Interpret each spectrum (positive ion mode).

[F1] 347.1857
# STRONG
105.070 [C8H9+],131.086 [C10H11+],145.101 [C11H13+],158.072 [C11H10O+•]
# MEDIUM
107.085 [C8H11+],109.064 [C7H9O+],111.079,117.070 [C9H9+],119.085 [C9H11+],123.078,125.096 [C8H13O+],129.071,130.078 [C10H10+•],133.101,135.079,142.076 [C11H10+•],143.086 [C11H11+],153.068,155.084 [C12H11+],159.079 [C11H11O+],159.116 [C12H15+],168.093 [C13H12+•],171.079 [C12H11O+],172.088 [C12H12O+•],173.095 [C12H13O+],173.133 [C13H17+],183.117 [C14H15+]
# WEAK
201.128
What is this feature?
Likely Brevilin a, CC=C(C)C(=O)OC1C2C(CC(C)C3C=CC(=O)C31C)OC(=O)C2C (C20H26O5, [M+H]+). Class: Prenol lipids. Estimated probability 0.75. Retention 9.0 min.
Ranked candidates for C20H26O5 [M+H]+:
Brevilin a, CC=C(C)C(=O)OC1C2C(CC(C)C3C=CC(=O)C31C)OC(=O)C2C: 75%
Senecioylplenolin, CC(C)=CC(=O)OC1C2C(CC(C)C3C=CC(=O)C31C)OC(=O)C2C: 6%
other: 19%

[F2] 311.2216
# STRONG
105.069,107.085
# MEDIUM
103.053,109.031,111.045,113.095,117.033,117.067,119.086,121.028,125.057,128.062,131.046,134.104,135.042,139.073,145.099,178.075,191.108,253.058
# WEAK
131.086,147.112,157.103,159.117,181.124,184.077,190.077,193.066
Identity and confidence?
Tentative composition C18H31O4+. Retention 9.1 min.

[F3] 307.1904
# STRONG
105.069 [C8H9+],107.049 [C7H7O+]
# MEDIUM
107.085 [C8H11+],109.027,111.042,115.053 [C9H7+],116.062 [C9H8+•],117.071,119.086 [C9H11+],121.062,123.079,128.060,129.068,131.086,133.063,133.100,145.100 [C11H13+],177.127 [C12H17O+]
# WEAK
109.066,109.098,121.102,123.044 [C7H7O2+],141.069 [C11H9+],142.077 [C11H10+•],147.081,168.093,178.076,251.071
Which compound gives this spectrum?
The ion is C18H27O4+. This scan alone may not settle the call. Estimated probability 0.97. Retention 9.1 min.

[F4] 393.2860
# STRONG
209.128 [C11H17N2O2+],302.186 [C19H26O3+•],376.259 [C21H34N3O3+ (loss of NH3)]
# MEDIUM
125.070 [C6H9N2O+],218.129 [C12H16N3O+],219.111 [C12H15N2O2+],275.173 [C16H23N2O2+],292.201 [C16H26N3O2+],293.185 [C16H25N2O3+]
# WEAK
108.046,124.085,126.055 [C6H8NO2+],129.069 [C10H9+],191.117 [C11H15N2O+],208.144 [C11H18N3O+],210.111 [C11H16NO3+],257.163,260.148,274.192,343.227,358.246 [C21H32N3O2+ (loss of H2O + NH3)]
What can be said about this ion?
Tentatively CC(C)(C)C(=O)Nc1cc(NC(=O)C(C)(C)C)cc(NC(=O)C(C)(C)C)c1 or a related isomer (C21H33N3O3, [M+NH4]+). Estimated probability 0.50. Retention 9.1 min.
Ranked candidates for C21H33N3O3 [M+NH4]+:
CC(C)(C)C(=O)Nc1cc(NC(=O)C(C)(C)C)cc(NC(=O)C(C)(C)C)c1: 28%
other: 72%

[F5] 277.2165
# STRONG
105.070 [C8H9+]
# MEDIUM
107.084,110.071,119.084,129.069 [C10H9+],130.075,143.085 [C11H11+],147.115
# WEAK
109.063,114.948,117.070 [C9H9+],120.086,125.061,128.060,131.086 [C10H11+],133.100,135.118,142.077,145.063 [C10H9O+],151.075 [C9H11O2+],156.092,157.097,159.113,161.095 [C11H13O+],175.112 [C12H15O+],185.040,198.139,247.115
Identity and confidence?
Ion C18H29O2+, likely [M+H]+ of C18H28O2; structure open. Estimated probability 0.79. Retention 9.2 min.
Ranked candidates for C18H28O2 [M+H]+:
19-Nor-5-androstenediol, CC12CCC3C4CCC(O)CC4=CCC3C1CCC2O: 24%
17beta-hydroxy-5beta-estran-3-one, CC12CCC3C4CCC(=O)CC4CCC3C1CCC2O: 7%
19 norandrosterone, CC12CCC3C4CCC(O)CC4CCC3C1CCC2=O: 5%
other: 64%

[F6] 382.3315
# STRONG
105.069 [C8H9+],107.085 [C8H11+],121.100,131.085 [C10H11+]
# MEDIUM
109.101 [C8H13+],111.081 [C7H11O+],113.060 [C6H9O2+],117.070 [C9H9+],119.084 [C9H11+],135.116 [C10H15+],143.085 [C11H11+],145.101 [C11H13+],147.116 [C11H15+],149.131 [C11H17+]
# WEAK
109.064 [C7H9O+],125.061,128.060,133.101,135.078,139.076,142.986,150.096,163.111 [C11H15O+],163.146,173.129,199.151,209.150,260.097
What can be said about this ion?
Tentative composition C23H44NO3+. This scan alone may not settle the call. Estimated probability 0.82. Retention 9.3 min.

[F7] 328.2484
# STRONG
105.070 [C8H9+]
# MEDIUM
107.049 [C7H7O+],107.085 [C8H11+],117.070 [C9H9+],119.085 [C9H11+],131.085 [C10H11+]
# WEAK
103.054 [C8H7+],109.064 [C7H9O+],109.102 [C8H13+],111.078,115.055,121.064 [C8H9O+],121.100,128.061 [C10H8+•],129.070 [C10H9+],130.076,133.100,143.085 [C11H11+],145.064,145.102 [C11H13+],147.116,149.097,157.100 [C12H13+],163.112 [C11H15O+],173.132
Best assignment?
Ion C18H34NO4+, likely [M+NH4]+ of C18H30O4; structure open. Estimated probability 0.89. Retention 9.4 min.

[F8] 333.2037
# STRONG
105.069 [C8H9+],119.084,145.101 [C11H13+]
# MEDIUM
107.085 [C8H11+],117.067,121.100,125.057 [C5H10NaO2+],129.071,131.086 [C10H11+],137.057 [C6H10NaO2+],156.092 [C12H12+•],161.094,170.109 [C13H14+•],179.087,193.101,199.978,203.104 [C11H16NaO2+]
# WEAK
107.068,109.101 [C8H13+],123.097,128.060,141.090 [C8H13O2+],161.130,199.103,235.038,243.174 [C17H23O+ (loss of CH7NaO3)]
What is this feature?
Tentative composition C18H30NaO4+. Estimated probability 0.83. Retention 9.4 min.

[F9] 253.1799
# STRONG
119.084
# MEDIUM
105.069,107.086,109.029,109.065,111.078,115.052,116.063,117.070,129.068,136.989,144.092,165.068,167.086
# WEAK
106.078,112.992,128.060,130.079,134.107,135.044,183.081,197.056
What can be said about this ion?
The ion is C15H25O3+. Retention 9.5 min.

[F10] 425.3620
# STRONG
109.065 [C7H9O+]
# MEDIUM
105.070 [C8H9+],107.086 [C8H11+],109.100 [C8H13+],127.075 [C7H11O2+],145.101 [C11H13+],170.107 [C13H14+•]
# WEAK
101.058,107.049 [C7H7O+],119.084 [C9H11+],121.100,123.078,131.086 [C10H11+],135.116 [C10H15+],155.071,156.093,159.117,163.147 [C12H19+],171.118,172.124,177.125,183.112,189.166,197.094,197.132 [C15H17+],201.163 [C15H21+],203.104,213.088
Best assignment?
Ion C26H49O4+, likely [M+H]+ of C26H48O4; structure open. Estimated probability 0.82. Retention 9.7 min.
Ranked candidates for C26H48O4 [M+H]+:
DINCH, CC(C)CCCCCCOC(=O)C1CCCCC1C(=O)OCCCCCCC(C)C: 34%
dinonyl cyclohexane-1,2-dicarboxylate, CCCCCCCCCOC(=O)C1CCCCC1C(=O)OCCCCCCCCC: 3%
other: 63%

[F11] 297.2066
# STRONG
107.085 [C8H11+],111.043 [C6H7O2+],121.100,135.079
# MEDIUM
105.069 [C8H9+],109.064 [C7H9O+],109.101 [C8H13+],111.079 [C7H11O+],117.070,119.085 [C9H11+],123.080 [C8H11O+],123.116 [C9H15+],125.059 [C7H9O2+],131.085 [C10H11+],135.115 [C10H15+],145.100 [C11H13+]
# WEAK
113.059 [C6H9O2+],121.065,125.095,127.072,133.100,143.085 [C11H11+],147.117 [C11H15+],151.112 [C10H15O+],158.107,159.117,163.111 [C11H15O+],173.133
Which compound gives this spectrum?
Ion C17H29O4+, likely [M+H]+ of C17H28O4; structure open. Estimated probability 0.81. Retention 9.7 min.

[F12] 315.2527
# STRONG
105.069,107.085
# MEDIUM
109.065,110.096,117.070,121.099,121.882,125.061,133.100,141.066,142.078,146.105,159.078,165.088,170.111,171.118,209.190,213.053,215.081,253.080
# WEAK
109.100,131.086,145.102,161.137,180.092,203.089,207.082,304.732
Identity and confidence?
Ion C18H35O4+, likely [M+H]+ of C18H34O4; structure open. Retention 9.8 min.

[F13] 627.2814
# STRONG
627.279 [C35H39N4O7+ precursor]
# MEDIUM
567.258 [C33H35N4O5+ (loss of C2H4O2)]
# WEAK
146.103,151.109,155.088,165.090 [C10H13O2+],193.083,213.129,260.113 [C11H18NO6+],303.051,305.150 [C16H21N2O4+],404.126 [C27H18NO3+],423.214,435.218,449.197,465.224 [C28H33O6+],466.228 [C33H28N3+],476.203 [C28H30NO6+],481.214,493.214,495.228 [C31H31N2O4+],507.233 [C30H35O7+],537.179,549.250 [C33H33N4O4+ (loss of C2H6O3)],550.188,580.260,581.250,596.260 [C34H36N4O6+•]
Best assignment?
Tentative composition C35H39N4O7+. Estimated probability 0.60. Retention 9.8 min.
Ranked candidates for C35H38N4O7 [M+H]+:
CCC1c2cc3[nH]c4c(c3C)C(=O)C(O)(C(=O)OC)c4c3nc(cc4[nH]c(cc(n2)C1C)c(C(C)=O)c4C)C(C)C3CCC(=O)O: 10%
other: 90%

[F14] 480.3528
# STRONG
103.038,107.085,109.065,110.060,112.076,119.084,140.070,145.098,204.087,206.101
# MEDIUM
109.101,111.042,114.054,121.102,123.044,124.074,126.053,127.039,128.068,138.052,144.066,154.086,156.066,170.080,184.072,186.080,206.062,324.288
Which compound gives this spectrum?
Fragments with one fitting formula: 156.066 C7H10NO3+, 154.086 C8H12NO2+, 144.066 C6H10NO3+, 127.039 C6H7O3+, 114.054 C5H8NO2+, 112.076 C6H10NO+, 110.060 C6H8NO+, 109.101 C8H13+, 109.065 C7H9O+, 107.085 C8H11+, 103.038 C4H7O3+. Retention 9.8 min.

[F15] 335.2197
# STRONG
105.069 [C8H9+],107.085 [C8H11+],109.101 [C8H13+],130.078 [C10H10+•],145.102 [C11H13+],199.146
# MEDIUM
104.059,109.011,109.065 [C7H9O+],117.070 [C9H9+],119.084,121.099,125.058,127.075 [C7H11O2+],131.078,133.100,146.103,146.986,149.085,163.115,179.097,189.125 [C11H18NaO+],193.105,219.136 [C12H20NaO2+],236.105,245.929,271.065
# WEAK
129.073
Annotation?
Tentative composition C18H32NaO4+. Estimated probability 0.69. Retention 9.9 min.

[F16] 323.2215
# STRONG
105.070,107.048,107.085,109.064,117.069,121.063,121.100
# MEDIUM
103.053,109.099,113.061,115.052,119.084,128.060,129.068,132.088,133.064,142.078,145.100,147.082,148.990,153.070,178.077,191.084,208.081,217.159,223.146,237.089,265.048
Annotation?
Tentative composition C19H31O4+. Retention 9.9 min.

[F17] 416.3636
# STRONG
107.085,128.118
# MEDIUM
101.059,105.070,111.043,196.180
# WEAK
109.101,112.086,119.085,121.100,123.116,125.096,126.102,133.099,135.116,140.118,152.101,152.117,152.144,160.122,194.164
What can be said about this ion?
Fragments with one fitting formula: 135.116 C10H15+, 126.102 C6H12N3+, 119.085 C9H11+, 109.101 C8H13+, 107.085 C8H11+, 105.070 C8H9+. Retention 10.0 min.

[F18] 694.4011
# STRONG
105.070 [C8H9+],107.085 [C8H11+],109.101 [C8H13+],119.084 [C9H11+],123.117 [C9H15+],127.038 [C6H7O3+],133.101,135.115 [C10H15+],145.049 [C6H9O4+],145.101 [C11H13+],159.117 [C12H15+]
# MEDIUM
103.038 [C4H7O3+],111.043 [C6H7O2+],121.100,123.080 [C8H11O+],147.116 [C11H15+],149.093,163.058,173.131 [C13H17+],175.110 [C12H15O+],187.148 [C14H19+],259.204 [C18H27O+],261.220 [C18H29O+],289.216 [C19H29O2+],341.246 [C23H33O2+],369.240 [C24H33O3+],387.254,405.264
What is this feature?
Tentative composition C33H60NO14+. Estimated probability 0.58. Retention 10.0 min.

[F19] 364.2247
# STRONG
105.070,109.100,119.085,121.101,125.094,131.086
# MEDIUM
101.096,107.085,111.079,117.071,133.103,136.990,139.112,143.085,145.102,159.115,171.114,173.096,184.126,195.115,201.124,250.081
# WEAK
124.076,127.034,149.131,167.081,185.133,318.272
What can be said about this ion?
Fragments with one fitting formula: 149.131 C11H17+, 145.102 C11H13+, 143.085 C11H11+, 139.112 C9H15O+, 124.076 C7H10NO+, 119.085 C9H11+, 109.100 C8H13+, 107.085 C8H11+, 105.070 C8H9+, 101.096 C6H13O+. Retention 10.2 min.

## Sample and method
Sample origin: Oldenlandia diffusa
MS platform: 6545 Q-TOF LC/MS
Preparation in this study: 50% ethanol extract; LC-Q-TOF (Agilent 6545), positive ion mode, data-dependent acquisition.
Material: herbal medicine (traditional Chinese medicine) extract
Extract: 50% ethanol
Dataset: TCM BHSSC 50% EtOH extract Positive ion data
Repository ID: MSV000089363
